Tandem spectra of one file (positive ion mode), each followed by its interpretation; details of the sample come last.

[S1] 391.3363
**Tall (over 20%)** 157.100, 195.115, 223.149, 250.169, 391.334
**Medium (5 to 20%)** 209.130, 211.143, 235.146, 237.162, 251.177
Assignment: Composition C29H43+; not identified further. Another ion of the same compound would help confirm this. Eluted at 9.7 min.

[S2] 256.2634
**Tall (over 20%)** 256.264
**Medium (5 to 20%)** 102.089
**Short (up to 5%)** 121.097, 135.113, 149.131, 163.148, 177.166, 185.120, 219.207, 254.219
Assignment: Ion formula probably C16H34NO+. A better scan would help confirm this. Eluted at 9.0 min.

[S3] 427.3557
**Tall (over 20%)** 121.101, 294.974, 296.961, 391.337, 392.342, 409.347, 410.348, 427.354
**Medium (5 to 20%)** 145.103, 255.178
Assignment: Composition C29H47O2+; not identified further. Eluted at 9.7 min.

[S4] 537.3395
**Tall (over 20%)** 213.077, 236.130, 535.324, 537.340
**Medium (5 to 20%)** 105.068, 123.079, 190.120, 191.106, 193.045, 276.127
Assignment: Not annotated. Eluted at 9.8 min.

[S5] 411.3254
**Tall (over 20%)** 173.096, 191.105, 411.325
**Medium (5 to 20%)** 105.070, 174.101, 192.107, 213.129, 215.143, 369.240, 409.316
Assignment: Composition C28H43O2+; not identified further. Eluted at 9.7 min.

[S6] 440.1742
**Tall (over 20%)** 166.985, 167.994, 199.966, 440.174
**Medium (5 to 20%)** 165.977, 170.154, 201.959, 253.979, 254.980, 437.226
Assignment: Ion C22H34NO2S3+, likely [M+H]+ of C22H33NO2S3; structure open. Eluted at 11.0 min.

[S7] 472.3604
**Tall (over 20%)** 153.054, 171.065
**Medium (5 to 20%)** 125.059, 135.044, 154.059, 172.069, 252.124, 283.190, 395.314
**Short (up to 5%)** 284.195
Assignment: Ion C26H50NO6+, likely [M+NH4]+ of C26H46O6; structure open. Estimated probability 0.89. Eluted at 10.4 min.
Fragment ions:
- m/z 125.059 C7H9O2+
- m/z 135.044 C8H7O2+
- m/z 153.054 C8H9O3+
- m/z 171.065 C8H11O4+
- m/z 252.124 C13H18NO4+
- m/z 283.190 C16H27O4+
- m/z 395.314 C24H43O4+ loss of C2H7NO2

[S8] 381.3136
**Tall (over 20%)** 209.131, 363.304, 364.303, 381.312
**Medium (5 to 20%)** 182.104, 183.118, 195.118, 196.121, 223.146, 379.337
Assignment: Ion formula probably C27H41O+. A better scan would help confirm this. Eluted at 9.1 min.

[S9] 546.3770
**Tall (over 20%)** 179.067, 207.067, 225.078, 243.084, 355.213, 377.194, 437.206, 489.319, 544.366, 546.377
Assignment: Unknown. Eluted at 9.6 min.

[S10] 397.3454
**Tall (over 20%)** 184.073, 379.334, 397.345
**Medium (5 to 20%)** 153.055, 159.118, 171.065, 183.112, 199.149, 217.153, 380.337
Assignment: Losses from the precursor: H2O to 379.334. Small ions: 159.118 C12H15+. Eluted at 10.4 min.

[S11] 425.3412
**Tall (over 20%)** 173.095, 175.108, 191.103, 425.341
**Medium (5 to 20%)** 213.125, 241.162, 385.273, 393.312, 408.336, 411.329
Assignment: Composition C29H45O2+; not identified further. Eluted at 10.1 min.

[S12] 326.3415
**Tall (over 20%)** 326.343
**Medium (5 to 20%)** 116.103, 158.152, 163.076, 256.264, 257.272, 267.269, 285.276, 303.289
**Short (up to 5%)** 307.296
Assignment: Composition C21H44NO+; not identified further. Eluted at 10.3 min.

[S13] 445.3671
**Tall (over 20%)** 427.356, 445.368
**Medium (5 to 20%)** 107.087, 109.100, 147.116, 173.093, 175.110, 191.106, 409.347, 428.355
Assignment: Composition C29H49O3+; not identified further. Eluted at 10.7 min.

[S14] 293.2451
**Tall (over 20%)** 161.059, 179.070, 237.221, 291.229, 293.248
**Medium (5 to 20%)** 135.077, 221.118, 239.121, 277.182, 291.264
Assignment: Ranked ion formulas (unconfirmed): C19H33O2+, score 0.15. Eluted at 9.0 min.

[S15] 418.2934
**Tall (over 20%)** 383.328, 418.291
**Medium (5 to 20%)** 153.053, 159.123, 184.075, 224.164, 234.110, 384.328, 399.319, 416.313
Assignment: No annotation. Eluted at 9.3 min.

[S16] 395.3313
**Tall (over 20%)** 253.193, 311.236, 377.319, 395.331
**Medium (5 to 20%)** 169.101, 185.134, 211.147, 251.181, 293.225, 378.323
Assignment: Ion formula probably C28H43O+. Estimated probability 0.83. Eluted at 10.2 min.
Candidates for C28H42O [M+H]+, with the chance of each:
- 0.05 CC(C)=C(C)C=CC(C)C1CCC2C3=CC=C4CC(O)CCC4(C)C3CCC21C
- 0.04 CC(C)C(C)C=CC(C)C1CCC2C3=CC=C4CC(O)C=CC4(C)C3CCC21C
- 0.04 CC(C)=C(C)C=CC(C)C1CCC2C3=CC=C4CCCC(O)C4(C)C3CCC21C
- 0.03 C=C(C=CC(C)C1CCC2C3=CC=C4CCCC(O)C4(C)C3CCC21C)C(C)C
- 0.03 ergosta-5,7,22,24(28)-tetraen-3beta-ol, C=C(C=CC(C)C1CCC2C3=CC=C4CC(O)CCC4(C)C3CCC21C)C(C)C
- 0.81 something else
Fragment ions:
- m/z 169.101 C13H13+
- m/z 185.134 C14H17+
- m/z 211.147 C16H19+
- m/z 251.181 C19H23+
- m/z 293.225 C22H29+
- m/z 311.236 C22H31O+ loss of C6H12
- m/z 377.319 C28H41+ loss of H2O
- m/z 395.331 precursor

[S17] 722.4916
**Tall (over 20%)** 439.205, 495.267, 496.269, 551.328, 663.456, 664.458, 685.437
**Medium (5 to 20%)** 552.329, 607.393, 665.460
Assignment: Ion formula probably C44H69NO5P+. Estimated probability 0.58. Eluted at 12.8 min.
Fragment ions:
- m/z 439.205 C26H32O4P+
- m/z 495.267 C30H40O4P+
- m/z 551.328 C34H48O4P+
- m/z 607.393 C38H56O4P+
- m/z 663.456 C42H64O4P+ loss of C2H5NO

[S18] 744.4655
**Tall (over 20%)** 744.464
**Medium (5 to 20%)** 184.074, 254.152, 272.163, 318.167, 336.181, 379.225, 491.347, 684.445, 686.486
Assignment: Losses from the precursor: C2H4O2 to 684.445. Ranked ion formulas (unconfirmed): C35H71NO13P+, score 0.09. Eluted at 10.5 min.

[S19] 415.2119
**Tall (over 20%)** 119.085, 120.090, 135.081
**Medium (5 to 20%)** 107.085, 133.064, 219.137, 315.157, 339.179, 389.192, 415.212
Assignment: Ion C24H31O6+, likely [M+H]+ of C24H30O6; structure open. Estimated probability 0.81. Eluted at 6.7 min.
Fragment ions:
- m/z 107.085 C8H11+
- m/z 119.085 C9H11+
- m/z 133.064 C9H9O+
- m/z 135.081 C9H11O+
- m/z 219.137 C14H19O2+
- m/z 339.179 C18H27O6+ loss of C6H4
- m/z 415.212 precursor

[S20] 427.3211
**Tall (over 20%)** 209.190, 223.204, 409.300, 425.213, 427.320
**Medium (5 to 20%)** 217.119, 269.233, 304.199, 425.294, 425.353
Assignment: Ion formula probably C28H43O3+. Some main peaks are unassigned, so the spectrum may be mixed. Eluted at 8.4 min.

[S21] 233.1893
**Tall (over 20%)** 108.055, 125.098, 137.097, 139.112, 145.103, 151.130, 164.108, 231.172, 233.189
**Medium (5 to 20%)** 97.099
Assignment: Ion formula probably C16H25O+. Some main peaks are unassigned, so the spectrum may be mixed. Eluted at 8.8 min.

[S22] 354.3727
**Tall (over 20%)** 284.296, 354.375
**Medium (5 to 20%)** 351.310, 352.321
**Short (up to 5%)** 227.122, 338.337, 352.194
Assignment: Ion formula probably C23H48NO+. Eluted at 11.0 min.

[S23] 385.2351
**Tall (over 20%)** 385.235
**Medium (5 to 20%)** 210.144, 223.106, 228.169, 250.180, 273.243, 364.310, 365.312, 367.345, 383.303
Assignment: Ion formula probably C22H34NaO4+. Another ion of the same compound would help confirm this. Eluted at 9.9 min.

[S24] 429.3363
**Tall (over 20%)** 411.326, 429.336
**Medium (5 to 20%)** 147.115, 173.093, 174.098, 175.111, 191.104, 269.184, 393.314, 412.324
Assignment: Composition C28H45O3+; not identified further. Eluted at 10.1 min.

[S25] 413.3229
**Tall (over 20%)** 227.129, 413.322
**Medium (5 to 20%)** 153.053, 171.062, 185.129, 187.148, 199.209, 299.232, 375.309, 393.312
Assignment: Ion formula probably C28H43O2+. What was isolated is the M+2 isotope of that ion. Eluted at 9.3 min.

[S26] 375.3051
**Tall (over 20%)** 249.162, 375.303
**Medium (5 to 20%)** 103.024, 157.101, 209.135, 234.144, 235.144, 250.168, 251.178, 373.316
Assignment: Composition C28H39+; not identified further. Another ion of the same compound would help confirm this. Eluted at 9.1 min.

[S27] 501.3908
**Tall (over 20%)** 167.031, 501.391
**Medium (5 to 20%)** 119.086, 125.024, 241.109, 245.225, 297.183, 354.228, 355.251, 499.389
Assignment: Small ions: 125.024 C6H5O3+, 119.086 C9H11+. Eluted at 10.9 min.

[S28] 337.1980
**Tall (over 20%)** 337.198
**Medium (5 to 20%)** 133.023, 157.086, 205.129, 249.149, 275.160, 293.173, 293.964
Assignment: Likely C1CN(c2nc(N3CCOCC3)nc(N3CCOCC3)n2)CCO1 (C15H24N6O3, [M+H]+). Estimated probability 0.72. Eluted at 3.7 min.
Candidates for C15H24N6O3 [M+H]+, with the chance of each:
- 0.72 C1CN(c2nc(N3CCOCC3)nc(N3CCOCC3)n2)CCO1
- 0.28 something else
Fragment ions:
- m/z 157.086 C8H13O3+
- m/z 205.129 C7H17N4O3+
- m/z 275.160 C13H19N6O+ loss of C2H6O2
- m/z 293.173 C13H21N6O2+ loss of C2H4O
- m/z 337.198 precursor

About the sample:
Organism: Tunicata
Instrument: Bruker Maxis qTOF
Preparation in this study: Tunicate extracts analysed on a Bruker Maxis qTOF mass spectrometer.
Setting: South Africa marine collection
Method: Bruker Maxis qTOF
Material: tunicate extract
Study: South African Tunicate Collection
Tags: Tunicates
